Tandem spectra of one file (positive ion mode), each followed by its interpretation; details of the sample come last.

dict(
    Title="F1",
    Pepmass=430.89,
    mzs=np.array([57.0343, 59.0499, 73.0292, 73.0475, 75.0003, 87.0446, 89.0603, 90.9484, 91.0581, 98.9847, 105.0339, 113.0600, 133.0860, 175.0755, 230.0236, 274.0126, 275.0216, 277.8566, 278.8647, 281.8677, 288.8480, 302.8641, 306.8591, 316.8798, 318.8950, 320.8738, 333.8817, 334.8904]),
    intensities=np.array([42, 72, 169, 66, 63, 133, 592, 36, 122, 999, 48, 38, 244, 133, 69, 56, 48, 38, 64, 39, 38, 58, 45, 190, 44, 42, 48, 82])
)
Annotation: Low-mass fragments fit 89.0603 C4H9O2+, 87.0446 C4H7O2+, 73.0292 C3H5O2+, 59.0499 C3H7O+. Often a marker: 89.0603 (polyethylene glycol unit); isomers are possible. RT 9.6 min.

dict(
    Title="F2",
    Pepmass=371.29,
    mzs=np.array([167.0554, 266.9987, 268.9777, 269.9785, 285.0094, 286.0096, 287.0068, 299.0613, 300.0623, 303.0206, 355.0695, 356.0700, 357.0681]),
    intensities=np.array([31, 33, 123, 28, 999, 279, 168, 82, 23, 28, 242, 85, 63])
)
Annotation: Reads as siloxane background ion. RT 9.7 min.

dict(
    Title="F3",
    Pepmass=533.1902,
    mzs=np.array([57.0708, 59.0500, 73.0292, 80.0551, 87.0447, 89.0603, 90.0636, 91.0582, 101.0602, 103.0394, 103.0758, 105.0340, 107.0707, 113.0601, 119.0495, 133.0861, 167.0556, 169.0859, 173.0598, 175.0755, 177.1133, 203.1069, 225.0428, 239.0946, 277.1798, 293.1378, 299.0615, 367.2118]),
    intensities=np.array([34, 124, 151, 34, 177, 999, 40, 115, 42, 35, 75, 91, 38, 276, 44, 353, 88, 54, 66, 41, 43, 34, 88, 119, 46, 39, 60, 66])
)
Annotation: Low-mass fragments fit 133.0861 C6H13O3+, 113.0601 C6H9O2+, 103.0758 C5H11O2+, 89.0603 C4H9O2+, 87.0447 C4H7O2+, 73.0292 C3H5O2+, 59.0500 C3H7O+. Often a marker: 133.0861 (polyethylene glycol unit), 89.0603 (polyethylene glycol unit); isomers are possible. RT 9.7 min.

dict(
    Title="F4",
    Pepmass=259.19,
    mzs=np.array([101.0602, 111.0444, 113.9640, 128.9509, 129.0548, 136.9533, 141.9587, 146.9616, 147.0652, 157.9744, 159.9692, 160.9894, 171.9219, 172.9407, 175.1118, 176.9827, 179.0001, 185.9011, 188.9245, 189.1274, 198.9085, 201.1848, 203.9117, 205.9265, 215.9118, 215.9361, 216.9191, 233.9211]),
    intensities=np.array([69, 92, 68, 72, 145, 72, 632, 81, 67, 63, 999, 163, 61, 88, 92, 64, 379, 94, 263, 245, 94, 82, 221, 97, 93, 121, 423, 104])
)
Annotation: Low-mass fragments fit 129.0548 C6H9O3+, 101.0602 C5H9O2+. RT 9.7 min.

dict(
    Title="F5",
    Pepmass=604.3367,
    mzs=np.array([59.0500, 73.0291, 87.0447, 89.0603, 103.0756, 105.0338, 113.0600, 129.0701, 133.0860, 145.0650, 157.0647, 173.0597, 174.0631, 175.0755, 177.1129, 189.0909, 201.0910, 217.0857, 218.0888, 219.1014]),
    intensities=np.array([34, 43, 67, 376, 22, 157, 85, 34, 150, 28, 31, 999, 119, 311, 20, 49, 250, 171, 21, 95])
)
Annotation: Low-mass fragments fit 113.0600 C6H9O2+, 89.0603 C4H9O2+, 87.0447 C4H7O2+. Often a marker: 89.0603 (polyethylene glycol unit); isomers are possible. RT 9.7 min.

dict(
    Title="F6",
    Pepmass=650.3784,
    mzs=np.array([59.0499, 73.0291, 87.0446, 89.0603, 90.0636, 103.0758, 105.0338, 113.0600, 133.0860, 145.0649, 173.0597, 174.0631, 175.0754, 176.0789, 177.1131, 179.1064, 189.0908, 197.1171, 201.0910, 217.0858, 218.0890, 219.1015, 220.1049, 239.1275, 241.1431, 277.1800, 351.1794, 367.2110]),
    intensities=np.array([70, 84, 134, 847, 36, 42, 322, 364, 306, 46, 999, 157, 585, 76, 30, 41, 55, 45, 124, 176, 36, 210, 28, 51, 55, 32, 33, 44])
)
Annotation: Low-mass fragments fit 113.0600 C6H9O2+, 89.0603 C4H9O2+, 87.0446 C4H7O2+, 73.0291 C3H5O2+, 59.0499 C3H7O+. Often a marker: 89.0603 (polyethylene glycol unit); isomers are possible. RT 9.7 min.

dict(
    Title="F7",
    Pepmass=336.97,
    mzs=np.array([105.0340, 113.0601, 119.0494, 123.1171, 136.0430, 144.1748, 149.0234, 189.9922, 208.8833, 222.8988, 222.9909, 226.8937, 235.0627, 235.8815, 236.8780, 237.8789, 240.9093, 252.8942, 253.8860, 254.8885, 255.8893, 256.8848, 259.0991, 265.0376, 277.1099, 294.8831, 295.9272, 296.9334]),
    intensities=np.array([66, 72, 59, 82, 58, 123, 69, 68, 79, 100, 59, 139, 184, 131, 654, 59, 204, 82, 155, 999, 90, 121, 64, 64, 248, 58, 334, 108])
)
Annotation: Reads as inorganic or metal-containing ion. RT 9.7 min.

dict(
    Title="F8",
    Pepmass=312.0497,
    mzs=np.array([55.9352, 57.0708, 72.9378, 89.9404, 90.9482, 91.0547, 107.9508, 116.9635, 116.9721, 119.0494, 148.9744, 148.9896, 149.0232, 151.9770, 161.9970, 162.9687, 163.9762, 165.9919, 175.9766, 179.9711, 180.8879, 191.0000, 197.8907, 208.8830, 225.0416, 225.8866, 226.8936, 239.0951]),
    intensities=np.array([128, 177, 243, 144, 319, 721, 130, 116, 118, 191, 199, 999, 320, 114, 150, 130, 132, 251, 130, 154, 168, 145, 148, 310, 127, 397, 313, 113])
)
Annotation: Low-mass fragments fit 91.0547 C7H7+. Often a marker: 91.0547 (benzyl or tropylium); isomers are possible. RT 9.8 min.

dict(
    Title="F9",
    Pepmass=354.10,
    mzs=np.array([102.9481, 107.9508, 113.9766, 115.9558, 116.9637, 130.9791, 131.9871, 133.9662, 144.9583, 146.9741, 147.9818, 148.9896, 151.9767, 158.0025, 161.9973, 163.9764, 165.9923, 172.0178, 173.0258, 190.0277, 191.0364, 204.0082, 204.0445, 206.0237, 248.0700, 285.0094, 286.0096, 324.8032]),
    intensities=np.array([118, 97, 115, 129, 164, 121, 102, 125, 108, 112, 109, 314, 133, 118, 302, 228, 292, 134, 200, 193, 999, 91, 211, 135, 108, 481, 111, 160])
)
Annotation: Probably not a sample metabolite as such: iron adduct ion, FeC15H24NO5+. RT 9.8 min.

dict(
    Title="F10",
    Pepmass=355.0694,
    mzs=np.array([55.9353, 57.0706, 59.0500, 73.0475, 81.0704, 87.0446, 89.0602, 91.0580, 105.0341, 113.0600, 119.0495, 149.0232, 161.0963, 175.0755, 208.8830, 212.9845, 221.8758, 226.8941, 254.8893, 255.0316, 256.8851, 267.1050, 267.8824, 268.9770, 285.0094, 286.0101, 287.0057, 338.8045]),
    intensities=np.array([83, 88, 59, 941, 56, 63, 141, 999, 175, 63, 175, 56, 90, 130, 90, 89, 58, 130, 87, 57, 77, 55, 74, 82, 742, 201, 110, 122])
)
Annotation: Reads as siloxane background ion. RT 9.8 min.

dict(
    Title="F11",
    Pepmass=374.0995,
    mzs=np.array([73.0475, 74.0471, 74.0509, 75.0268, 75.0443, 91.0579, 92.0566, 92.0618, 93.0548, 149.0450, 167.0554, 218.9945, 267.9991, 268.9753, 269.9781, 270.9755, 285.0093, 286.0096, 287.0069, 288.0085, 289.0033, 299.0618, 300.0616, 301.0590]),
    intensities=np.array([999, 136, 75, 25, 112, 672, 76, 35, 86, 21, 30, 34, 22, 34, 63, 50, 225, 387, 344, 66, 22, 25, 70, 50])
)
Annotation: Reads as metal adduct ion. RT 9.8 min.

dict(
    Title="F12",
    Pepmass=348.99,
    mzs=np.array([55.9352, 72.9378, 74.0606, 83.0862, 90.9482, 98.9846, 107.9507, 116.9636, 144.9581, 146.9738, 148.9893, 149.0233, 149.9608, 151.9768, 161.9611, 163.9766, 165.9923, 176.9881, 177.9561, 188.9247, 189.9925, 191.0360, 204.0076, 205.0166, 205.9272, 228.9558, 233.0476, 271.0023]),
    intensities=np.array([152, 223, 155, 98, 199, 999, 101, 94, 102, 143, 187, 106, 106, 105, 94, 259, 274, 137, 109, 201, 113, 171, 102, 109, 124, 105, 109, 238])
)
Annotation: Low-mass fragments fit 83.0862 C6H11+, 74.0606 C3H8NO+. RT 9.8 min.

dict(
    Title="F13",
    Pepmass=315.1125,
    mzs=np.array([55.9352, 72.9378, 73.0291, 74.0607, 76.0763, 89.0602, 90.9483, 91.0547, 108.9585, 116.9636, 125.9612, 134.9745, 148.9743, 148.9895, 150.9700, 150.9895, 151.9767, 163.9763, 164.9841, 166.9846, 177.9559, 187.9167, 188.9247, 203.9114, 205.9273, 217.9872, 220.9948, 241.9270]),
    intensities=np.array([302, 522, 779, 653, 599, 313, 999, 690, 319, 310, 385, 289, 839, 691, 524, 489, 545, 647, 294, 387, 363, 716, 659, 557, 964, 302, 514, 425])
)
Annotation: Low-mass fragments fit 91.0547 C7H7+, 89.0602 C4H9O2+, 76.0763 C3H10NO+, 74.0607 C3H8NO+, 73.0291 C3H5O2+. Often a marker: 91.0547 (benzyl or tropylium), 89.0602 (polyethylene glycol unit); isomers are possible. RT 9.8 min.

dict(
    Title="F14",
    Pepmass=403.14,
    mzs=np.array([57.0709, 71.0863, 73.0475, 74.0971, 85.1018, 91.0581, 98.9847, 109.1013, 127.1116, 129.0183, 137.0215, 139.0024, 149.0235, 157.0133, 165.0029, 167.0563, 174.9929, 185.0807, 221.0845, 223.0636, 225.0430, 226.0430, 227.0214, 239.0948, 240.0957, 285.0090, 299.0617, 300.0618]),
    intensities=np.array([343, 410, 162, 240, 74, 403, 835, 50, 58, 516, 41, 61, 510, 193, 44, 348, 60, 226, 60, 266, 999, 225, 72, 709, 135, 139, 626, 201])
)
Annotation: Low-mass fragments fit 109.1013 C8H13+, 85.1018 C6H13+, 74.0971 C4H12N+, 71.0863 C5H11+. RT 9.8 min.

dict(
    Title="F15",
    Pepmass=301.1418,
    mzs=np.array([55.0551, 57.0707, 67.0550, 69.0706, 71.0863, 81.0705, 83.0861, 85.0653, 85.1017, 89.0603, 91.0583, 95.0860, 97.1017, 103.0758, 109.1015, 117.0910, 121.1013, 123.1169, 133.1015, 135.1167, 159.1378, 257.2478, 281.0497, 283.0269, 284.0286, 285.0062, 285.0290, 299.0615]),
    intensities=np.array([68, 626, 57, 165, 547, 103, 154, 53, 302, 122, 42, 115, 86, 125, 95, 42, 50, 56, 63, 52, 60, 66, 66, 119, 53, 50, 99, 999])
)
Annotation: Low-mass fragments fit 133.1015 C10H13+, 123.1169 C9H15+, 109.1015 C8H13+, 103.0758 C5H11O2+, 97.1017 C7H13+, 95.0860 C7H11+, 89.0603 C4H9O2+, 85.1017 C6H13+, 85.0653 C5H9O+, 83.0861 C6H11+, 81.0705 C6H9+, 71.0863 C5H11+, 69.0706 C5H9+, 67.0550 C5H7+, 57.0707 C4H9+, 55.0551 C4H7+. RT 9.8 min.

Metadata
Source: Theonella swinhoei
Mass spectrometer: Q Exactive
Study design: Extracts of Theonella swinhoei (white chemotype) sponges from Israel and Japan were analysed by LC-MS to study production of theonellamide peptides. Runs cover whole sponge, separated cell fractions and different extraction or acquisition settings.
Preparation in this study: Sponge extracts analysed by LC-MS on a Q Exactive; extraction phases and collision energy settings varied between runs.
Dataset: Theonella swinhoei (white chemotype)
